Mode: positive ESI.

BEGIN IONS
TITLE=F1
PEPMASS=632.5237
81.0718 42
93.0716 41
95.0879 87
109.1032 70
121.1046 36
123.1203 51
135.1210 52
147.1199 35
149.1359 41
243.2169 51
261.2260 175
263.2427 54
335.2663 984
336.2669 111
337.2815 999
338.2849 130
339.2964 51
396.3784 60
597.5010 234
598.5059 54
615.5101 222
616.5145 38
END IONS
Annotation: Ion formula C39H70NO5+; adduct and structure open. A better scan would help confirm this. Some main peaks are unassigned, so the spectrum may be mixed. RT = 18.2 min

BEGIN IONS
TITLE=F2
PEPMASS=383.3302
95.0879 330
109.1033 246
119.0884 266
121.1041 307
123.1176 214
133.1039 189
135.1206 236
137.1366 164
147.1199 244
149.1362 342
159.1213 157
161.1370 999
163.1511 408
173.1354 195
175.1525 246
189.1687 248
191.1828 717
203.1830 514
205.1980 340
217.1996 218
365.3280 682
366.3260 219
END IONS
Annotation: No formula scored well. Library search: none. RT = 18.3 min

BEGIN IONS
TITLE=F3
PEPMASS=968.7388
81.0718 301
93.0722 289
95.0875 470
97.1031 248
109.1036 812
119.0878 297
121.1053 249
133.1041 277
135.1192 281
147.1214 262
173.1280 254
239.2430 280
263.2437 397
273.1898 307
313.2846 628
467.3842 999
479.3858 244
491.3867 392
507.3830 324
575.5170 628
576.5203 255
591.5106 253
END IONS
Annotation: Ion formula probably C55H102NO12+. A better scan would help confirm this. Some main peaks are unassigned, so the spectrum may be mixed. RT = 18.3 min

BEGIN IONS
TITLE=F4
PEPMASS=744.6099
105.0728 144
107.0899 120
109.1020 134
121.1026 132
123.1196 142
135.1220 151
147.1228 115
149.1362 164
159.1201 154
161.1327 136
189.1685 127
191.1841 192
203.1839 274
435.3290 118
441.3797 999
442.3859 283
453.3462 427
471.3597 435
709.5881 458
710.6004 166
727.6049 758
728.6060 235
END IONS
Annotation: Ion formula probably C46H82NO6+. A better scan would help confirm this. Confidence 0.79. RT = 18.3 min.
Peak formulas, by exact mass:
- m/z 109.1020 C8H13+

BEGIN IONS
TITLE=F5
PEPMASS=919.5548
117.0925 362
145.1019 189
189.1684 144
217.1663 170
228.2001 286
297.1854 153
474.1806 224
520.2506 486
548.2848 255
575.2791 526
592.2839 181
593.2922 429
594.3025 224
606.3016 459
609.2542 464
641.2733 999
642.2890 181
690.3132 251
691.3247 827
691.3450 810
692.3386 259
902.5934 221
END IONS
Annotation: Small ions: 117.0925 C6H13O2+. No formula scored well. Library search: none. RT = 18.4 min

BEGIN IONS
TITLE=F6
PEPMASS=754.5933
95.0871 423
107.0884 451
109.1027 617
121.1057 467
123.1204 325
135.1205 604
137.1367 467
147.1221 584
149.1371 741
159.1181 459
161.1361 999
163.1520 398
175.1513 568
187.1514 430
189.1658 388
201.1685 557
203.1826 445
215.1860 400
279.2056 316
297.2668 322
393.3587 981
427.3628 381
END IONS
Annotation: Small ions: 109.1027 C8H13+, 95.0871 C7H11+. No formula scored well. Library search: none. RT = 18.4 min

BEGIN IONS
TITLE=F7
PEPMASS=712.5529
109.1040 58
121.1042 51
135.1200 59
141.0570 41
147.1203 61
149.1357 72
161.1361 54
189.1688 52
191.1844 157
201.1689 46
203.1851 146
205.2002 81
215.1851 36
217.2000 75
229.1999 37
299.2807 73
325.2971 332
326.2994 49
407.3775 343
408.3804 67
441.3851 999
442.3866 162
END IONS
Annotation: Ion formula probably C44H74NO6+. A better scan would help confirm this. Confidence 0.79. RT = 18.4 min

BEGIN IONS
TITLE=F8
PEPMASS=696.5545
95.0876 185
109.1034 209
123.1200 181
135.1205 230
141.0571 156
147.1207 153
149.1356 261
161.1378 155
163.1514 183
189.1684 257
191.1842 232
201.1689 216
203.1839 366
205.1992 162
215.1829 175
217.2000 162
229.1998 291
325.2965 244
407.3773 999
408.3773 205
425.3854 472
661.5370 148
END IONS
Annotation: Ion formula probably C44H74NO5+. A better scan would help confirm this. Some main peaks are unassigned, so the spectrum may be mixed. RT = 18.4 min

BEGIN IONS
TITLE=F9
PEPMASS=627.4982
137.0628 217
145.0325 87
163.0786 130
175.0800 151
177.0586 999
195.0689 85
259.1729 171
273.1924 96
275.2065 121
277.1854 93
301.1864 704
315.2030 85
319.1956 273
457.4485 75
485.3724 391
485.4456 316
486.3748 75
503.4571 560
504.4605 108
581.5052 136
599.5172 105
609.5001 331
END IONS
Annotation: Ion formula probably C40H67O5+. A better scan would help confirm this. Some main peaks are unassigned, so the spectrum may be mixed. RT = 18.4 min

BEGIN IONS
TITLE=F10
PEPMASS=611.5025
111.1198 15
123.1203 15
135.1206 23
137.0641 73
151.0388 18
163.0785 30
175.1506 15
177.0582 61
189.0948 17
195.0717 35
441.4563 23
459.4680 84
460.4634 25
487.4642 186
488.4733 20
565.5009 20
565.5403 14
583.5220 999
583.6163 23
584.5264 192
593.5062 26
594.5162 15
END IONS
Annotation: Ion formula probably C40H67O4+. A better scan would help confirm this. Some main peaks are unassigned, so the spectrum may be mixed. RT = 18.4 min

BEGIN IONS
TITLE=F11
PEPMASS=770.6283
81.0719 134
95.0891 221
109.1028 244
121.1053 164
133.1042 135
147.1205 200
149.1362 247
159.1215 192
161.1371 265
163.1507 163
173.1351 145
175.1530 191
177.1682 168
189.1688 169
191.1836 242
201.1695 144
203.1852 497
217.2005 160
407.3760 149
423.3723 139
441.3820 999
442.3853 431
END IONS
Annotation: Ion formula probably C48H84NO6+. Some main peaks are unassigned, so the spectrum may be mixed. RT = 18.4 min

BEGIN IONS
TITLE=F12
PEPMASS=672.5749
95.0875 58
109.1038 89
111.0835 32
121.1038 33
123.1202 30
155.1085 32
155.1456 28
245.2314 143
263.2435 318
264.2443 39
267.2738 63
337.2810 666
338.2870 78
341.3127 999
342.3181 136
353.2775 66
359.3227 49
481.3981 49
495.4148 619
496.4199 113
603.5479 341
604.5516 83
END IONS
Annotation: Ion formula C39H78NO7+; adduct and structure open. A better scan would help confirm this. Some main peaks are unassigned, so the spectrum may be mixed. RT = 18.5 min

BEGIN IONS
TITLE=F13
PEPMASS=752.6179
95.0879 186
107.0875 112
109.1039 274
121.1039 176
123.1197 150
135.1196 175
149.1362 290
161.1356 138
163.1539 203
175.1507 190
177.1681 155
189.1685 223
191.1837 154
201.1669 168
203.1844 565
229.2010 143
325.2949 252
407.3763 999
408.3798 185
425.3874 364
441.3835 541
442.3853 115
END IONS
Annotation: Ion formula probably C48H82NO5+. A better scan would help confirm this. Some main peaks are unassigned, so the spectrum may be mixed. RT = 18.5 min

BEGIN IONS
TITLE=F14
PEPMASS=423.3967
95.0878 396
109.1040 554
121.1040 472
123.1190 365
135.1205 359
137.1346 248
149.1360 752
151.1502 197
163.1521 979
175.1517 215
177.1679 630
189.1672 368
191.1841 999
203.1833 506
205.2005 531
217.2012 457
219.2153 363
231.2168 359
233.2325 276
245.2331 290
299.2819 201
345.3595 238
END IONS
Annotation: Ion formula probably C31H51+. A better scan would help confirm this. Some main peaks are unassigned, so the spectrum may be mixed. RT = 18.5 min

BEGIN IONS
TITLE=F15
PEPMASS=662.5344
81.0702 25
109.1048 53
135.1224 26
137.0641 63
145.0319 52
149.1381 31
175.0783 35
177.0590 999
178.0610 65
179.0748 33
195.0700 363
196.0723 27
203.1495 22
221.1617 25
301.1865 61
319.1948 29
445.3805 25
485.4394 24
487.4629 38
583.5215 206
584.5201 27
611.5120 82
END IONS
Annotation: Ion formula probably C40H72NO6+. This ion alone may not settle the call. Confidence 0.51. RT = 18.5 min

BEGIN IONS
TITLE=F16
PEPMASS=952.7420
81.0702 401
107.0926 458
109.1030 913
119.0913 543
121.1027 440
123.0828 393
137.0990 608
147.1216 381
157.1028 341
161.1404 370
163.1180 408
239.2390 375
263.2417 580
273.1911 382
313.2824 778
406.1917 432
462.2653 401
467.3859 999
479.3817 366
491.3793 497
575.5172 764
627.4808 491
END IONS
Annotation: Small ions: 81.0702 C6H9+. No formula scored well. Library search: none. RT = 18.5 min

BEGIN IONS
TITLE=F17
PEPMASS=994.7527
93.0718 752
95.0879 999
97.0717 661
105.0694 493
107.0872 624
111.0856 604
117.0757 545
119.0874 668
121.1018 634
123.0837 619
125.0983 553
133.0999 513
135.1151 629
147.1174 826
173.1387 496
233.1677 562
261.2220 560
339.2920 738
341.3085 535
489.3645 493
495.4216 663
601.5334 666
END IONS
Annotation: Ion formula probably C57H104NO12+. A better scan would help confirm this. Confidence 0.70. RT = 18.5 min.
Peak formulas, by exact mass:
- m/z 105.0694 C8H9+
- m/z 107.0872 C8H11+
- m/z 261.2220 C18H29O+
- m/z 495.4216 C34H55O2+
- m/z 601.5334 C36H73O6+

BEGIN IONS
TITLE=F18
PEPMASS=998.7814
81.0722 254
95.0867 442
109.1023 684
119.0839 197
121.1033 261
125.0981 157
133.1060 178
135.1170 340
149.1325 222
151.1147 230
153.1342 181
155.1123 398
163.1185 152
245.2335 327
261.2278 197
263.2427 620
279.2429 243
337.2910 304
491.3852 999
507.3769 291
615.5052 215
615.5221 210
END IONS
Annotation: Small ions: 109.1023 C8H13+, 95.0867 C7H11+. No formula scored well. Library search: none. RT = 18.6 min

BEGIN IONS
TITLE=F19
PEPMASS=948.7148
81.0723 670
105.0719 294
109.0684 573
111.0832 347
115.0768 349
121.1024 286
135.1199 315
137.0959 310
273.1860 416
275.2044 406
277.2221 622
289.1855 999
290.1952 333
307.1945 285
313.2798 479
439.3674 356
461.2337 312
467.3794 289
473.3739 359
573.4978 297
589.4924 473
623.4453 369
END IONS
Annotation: Small ions: 115.0768 C6H11O2+. No formula scored well. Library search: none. RT = 18.6 min

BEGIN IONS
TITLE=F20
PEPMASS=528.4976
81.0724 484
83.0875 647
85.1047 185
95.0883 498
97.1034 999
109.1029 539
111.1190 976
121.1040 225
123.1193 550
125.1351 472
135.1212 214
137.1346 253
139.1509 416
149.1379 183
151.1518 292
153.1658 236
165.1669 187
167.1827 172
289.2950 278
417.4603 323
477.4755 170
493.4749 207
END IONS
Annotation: Ion formula probably C32H66NO4+. Some main peaks are unassigned, so the spectrum may be mixed. RT = 18.6 min

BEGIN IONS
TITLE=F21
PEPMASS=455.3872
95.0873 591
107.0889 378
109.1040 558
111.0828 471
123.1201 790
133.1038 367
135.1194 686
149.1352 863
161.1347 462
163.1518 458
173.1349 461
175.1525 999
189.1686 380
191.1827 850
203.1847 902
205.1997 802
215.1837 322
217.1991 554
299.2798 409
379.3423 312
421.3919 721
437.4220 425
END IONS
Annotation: Ion formula probably C31H51O2+. Some main peaks are unassigned, so the spectrum may be mixed. RT = 18.6 min

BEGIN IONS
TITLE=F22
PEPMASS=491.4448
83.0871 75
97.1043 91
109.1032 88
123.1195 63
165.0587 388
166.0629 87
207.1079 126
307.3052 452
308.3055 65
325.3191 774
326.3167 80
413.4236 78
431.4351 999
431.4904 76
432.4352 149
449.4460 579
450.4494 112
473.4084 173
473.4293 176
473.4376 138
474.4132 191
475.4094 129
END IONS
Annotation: Neutral losses: H2O to 473.4376. Small ions: 83.0871 C6H11+. No formula scored well. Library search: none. RT = 18.6 min

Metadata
Source given for the study: eudicotyledons
Instrument: Maxis II q-TOF
Preparation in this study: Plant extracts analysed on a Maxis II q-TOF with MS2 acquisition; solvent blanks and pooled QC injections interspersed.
Study: Various plant parts
